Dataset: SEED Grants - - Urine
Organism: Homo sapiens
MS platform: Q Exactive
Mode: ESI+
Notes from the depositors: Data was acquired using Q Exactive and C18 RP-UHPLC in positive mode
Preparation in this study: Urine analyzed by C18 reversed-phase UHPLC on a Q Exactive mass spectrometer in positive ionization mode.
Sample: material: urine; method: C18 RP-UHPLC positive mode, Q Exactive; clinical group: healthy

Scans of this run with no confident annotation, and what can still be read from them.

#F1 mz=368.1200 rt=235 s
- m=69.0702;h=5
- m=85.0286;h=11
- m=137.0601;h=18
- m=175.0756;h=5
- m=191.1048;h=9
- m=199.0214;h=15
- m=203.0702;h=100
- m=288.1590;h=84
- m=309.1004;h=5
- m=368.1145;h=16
Small ions: 137.0601 C8H9O2+, 85.0286 C4H5O2+.

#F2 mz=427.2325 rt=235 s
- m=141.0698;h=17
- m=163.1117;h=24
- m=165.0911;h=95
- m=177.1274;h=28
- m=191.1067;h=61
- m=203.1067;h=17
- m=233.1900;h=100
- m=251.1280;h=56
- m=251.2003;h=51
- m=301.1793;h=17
Formula candidates: C22H35O8+, score 0.74. Assuming C22H35O8+: fragments: 301.1793 C19H25O3+, 251.2003 C16H27O2+, 251.1280 C14H19O4+, 233.1900 C16H25O+, 203.1067 C13H15O2+, 191.1067 C12H15O2+, 177.1274 C12H17O+, 165.0911 C10H13O2+, 163.1117 C11H15O+, 141.0698 C11H9+. Neutral losses: C6H8O6 to 251.2003.

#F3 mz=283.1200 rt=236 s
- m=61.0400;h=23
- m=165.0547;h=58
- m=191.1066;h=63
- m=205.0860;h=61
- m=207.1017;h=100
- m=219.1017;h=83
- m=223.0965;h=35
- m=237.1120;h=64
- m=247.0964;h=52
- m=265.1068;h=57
No annotation.

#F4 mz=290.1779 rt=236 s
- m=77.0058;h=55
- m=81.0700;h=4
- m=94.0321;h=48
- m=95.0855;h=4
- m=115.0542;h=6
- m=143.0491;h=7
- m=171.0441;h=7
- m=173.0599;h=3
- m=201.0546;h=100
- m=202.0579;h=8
Ion formula probably C14H28NO3S+. The call may need more than this one scan.
Peak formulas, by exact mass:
  115.0542 C9H7+
  81.0700 C6H9+
  77.0058 C2H5OS+

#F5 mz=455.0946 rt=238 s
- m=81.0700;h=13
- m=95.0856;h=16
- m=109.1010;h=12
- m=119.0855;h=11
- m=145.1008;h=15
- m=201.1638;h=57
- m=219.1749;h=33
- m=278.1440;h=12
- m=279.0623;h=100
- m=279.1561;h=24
Ion C21H20NaO10+, likely [M+Na]+ of C21H20O10; structure open.
Peak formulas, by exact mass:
  279.0623 C15H12NaO4+
  145.1008 C11H13+
  119.0855 C9H11+
  109.1010 C8H13+
  95.0856 C7H11+
  81.0700 C6H9+

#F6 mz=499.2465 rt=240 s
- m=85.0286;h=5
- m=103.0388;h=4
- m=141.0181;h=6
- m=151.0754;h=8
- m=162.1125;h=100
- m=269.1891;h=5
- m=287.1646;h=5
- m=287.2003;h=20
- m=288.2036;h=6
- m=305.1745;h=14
Formula candidates: C24H39N2O7S+, score 0.55. Assuming C24H39N2O7S+: main product ions: 305.1745 C18H25O4+, 287.2003 C19H27O2+, 287.1646 C18H23O3+, 269.1891 C19H25O+, 162.1125 C7H16NO3+, 151.0754 C9H11O2+, 141.0181 C6H5O4+, 103.0388 C4H7O3+, 85.0286 C4H5O2+.

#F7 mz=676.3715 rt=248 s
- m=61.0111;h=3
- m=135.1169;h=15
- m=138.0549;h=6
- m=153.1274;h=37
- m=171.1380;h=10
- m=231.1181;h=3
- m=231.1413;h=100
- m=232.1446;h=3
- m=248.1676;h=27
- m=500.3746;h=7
Formula candidates: C33H58NO11S+, score 0.56. Assuming C33H58NO11S+: main product ions: 248.1676 C12H26NO2S+, 231.1413 C12H23O2S+, 171.1380 C10H19O2+, 153.1274 C10H17O+, 135.1169 C10H15+.

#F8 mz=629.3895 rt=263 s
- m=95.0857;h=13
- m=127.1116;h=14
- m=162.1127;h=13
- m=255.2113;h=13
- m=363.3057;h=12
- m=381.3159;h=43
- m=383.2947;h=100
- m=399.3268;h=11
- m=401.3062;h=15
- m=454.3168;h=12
Ion formula probably C33H57O11+. A better scan would help confirm this. Much of the strong signal is not assigned to this ion.
